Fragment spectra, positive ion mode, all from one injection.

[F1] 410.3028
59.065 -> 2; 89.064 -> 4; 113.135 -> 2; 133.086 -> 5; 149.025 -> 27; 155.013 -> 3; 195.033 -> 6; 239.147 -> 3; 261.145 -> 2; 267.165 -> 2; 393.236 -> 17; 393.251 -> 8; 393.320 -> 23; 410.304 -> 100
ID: Ion formula C22H45KNO3+; adduct and structure open. Another ion of the same compound would help confirm this. RT = 81 s

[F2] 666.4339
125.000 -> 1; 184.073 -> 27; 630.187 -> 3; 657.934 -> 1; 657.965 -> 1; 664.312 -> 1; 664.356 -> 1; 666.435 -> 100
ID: Likely formula C33H64NO10P ([M+H]+, ion C33H65NO10P+). RT = 81 s.
Fragment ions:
666.435 C33H65NO10P+ (precursor)
184.073 C5H15NO4P+

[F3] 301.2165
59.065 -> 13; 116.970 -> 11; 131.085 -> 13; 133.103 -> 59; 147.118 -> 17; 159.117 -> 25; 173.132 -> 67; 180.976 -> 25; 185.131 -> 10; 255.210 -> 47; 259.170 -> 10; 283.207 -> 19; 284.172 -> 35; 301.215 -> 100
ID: Ion formula C20H29O2+; adduct and structure open. RT = 83 s

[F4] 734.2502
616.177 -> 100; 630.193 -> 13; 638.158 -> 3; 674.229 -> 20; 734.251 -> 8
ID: Neutral losses: C2H4O2 to 674.229. Ranked ion formulas (unconfirmed): C31H44NO19+ (100% of fragment height). The first would be C31H40O19 as [M+NH4]+. Assuming C31H44NO19+: fragment formulas: 674.229 C29H40NO17+, 630.193 C23H36NO19+, 616.177 C22H34NO19+. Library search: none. RT = 85 s

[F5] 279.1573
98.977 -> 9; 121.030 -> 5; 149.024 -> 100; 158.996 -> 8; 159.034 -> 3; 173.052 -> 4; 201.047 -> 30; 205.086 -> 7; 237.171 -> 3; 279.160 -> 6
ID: Probably not a sample metabolite as such: calcium adduct ion, CaC10H27N2O4+. RT = 85 s

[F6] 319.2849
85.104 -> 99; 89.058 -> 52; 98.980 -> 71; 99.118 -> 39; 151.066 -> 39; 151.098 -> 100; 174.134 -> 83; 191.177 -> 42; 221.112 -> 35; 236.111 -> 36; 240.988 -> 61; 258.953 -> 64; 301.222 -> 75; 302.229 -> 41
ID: Ion formula probably C18H39O4+. RT = 88 s

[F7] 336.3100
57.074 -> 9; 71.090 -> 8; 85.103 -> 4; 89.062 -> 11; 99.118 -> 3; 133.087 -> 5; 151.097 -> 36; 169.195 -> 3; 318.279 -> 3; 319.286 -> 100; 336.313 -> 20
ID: [M+NH4]+ of C18H38O4; a weak lead is Triethylene Glycol Monododecyl Ether, CCCCCCCCCCCCOCCOCCOCCO or something close to it. Likely class: Organooxygen compounds. RT = 90 s.
Fragment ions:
336.313 C18H42NO4+ (precursor)
319.286 C18H39O4+
151.097 C6H15O4+
Chance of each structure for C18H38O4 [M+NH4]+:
Triethylene Glycol Monododecyl Ether, CCCCCCCCCCCCOCCOCCOCCO 66%
2-[2-[2-(10-methylundecoxy)ethoxy]ethoxy]ethanol, CC(C)CCCCCCCCCOCCOCCOCCO 7%
2-[2-[2-(3-methylundecoxy)ethoxy]ethoxy]ethanol, CCCCCCCCC(C)CCOCCOCCOCCO 4%
2-[2-[2-(9-methylundecoxy)ethoxy]ethoxy]ethanol, CCC(C)CCCCCCCCOCCOCCOCCO 4%
none of these 19%

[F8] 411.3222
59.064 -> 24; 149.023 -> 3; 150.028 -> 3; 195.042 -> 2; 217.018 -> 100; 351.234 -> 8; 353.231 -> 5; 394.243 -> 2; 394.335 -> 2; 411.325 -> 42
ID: Ion formula probably C23H43N2O4+. Another ion of the same compound would help confirm this. Much of the strong signal is not assigned to this ion. RT = 93 s

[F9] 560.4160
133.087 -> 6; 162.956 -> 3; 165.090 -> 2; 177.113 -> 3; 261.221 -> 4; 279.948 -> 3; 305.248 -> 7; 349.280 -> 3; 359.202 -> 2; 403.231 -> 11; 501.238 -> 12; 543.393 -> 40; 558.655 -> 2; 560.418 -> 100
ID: Likely formula C30H54O8 ([M+NH4]+, ion C30H58NO8+). This scan alone may not settle the call. RT = 96 s.
Fragment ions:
560.418 C30H58NO8+ (precursor)
543.393 C30H55O8+
305.248 C20H33O2+
261.221 C18H29O+

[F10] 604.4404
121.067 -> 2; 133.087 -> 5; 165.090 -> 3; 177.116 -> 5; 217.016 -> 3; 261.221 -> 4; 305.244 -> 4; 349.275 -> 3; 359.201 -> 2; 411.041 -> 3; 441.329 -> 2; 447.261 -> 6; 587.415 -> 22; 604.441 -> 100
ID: Ion formula probably C32H62NO9+. This scan alone may not settle the call. RT = 96 s.
Fragment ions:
604.441 C32H62NO9+ (precursor)
587.415 C32H59O9+
447.261 C22H39O9+
261.221 C18H29O+
177.116 C11H15NO+•

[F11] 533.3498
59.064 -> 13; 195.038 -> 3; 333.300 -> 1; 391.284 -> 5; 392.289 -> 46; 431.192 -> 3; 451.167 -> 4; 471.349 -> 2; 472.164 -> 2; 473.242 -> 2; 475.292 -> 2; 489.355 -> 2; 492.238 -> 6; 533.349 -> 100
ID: Ion formula C30H50N2O4P+; adduct and structure open. Another ion of the same compound would help confirm this. RT = 99 s

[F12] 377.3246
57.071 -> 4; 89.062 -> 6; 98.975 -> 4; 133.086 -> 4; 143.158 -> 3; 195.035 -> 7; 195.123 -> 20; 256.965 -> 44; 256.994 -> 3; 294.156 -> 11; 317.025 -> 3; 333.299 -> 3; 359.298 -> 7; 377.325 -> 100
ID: Ion formula probably C21H45O5+. RT = 103 s

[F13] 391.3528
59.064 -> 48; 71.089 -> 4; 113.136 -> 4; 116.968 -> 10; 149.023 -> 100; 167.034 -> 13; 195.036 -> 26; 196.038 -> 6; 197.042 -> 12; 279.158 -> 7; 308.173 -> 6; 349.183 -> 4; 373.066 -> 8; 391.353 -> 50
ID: Ion formula C21H47N2O4+; adduct and structure open. Another ion of the same compound would help confirm this. RT = 106 s

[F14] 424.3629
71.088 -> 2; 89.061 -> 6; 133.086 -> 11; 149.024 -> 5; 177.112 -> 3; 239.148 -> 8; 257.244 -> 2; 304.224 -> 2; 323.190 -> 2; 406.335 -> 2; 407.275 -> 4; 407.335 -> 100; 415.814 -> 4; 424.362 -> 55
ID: Ranked ion formulas (unconfirmed): C26H50NOS+ (36% of fragment height). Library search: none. RT = 107 s

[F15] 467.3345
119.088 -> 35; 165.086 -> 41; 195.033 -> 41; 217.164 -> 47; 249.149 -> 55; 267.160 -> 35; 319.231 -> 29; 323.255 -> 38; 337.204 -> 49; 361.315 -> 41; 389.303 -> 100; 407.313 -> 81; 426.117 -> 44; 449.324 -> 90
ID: Ion formula probably C27H47O6+. This scan alone may not settle the call. RT = 109 s

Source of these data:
Species: Homo sapiens
Method: QTOF positive mode
Material: white subcutaneous adipose tissue
Title: Metabolomics Workbench ST000662 - GNPS - Lipidomics of hormone-sensitive lipase variants
Tags: Metabolomics Workbench, ST000662, MS analysis
Repository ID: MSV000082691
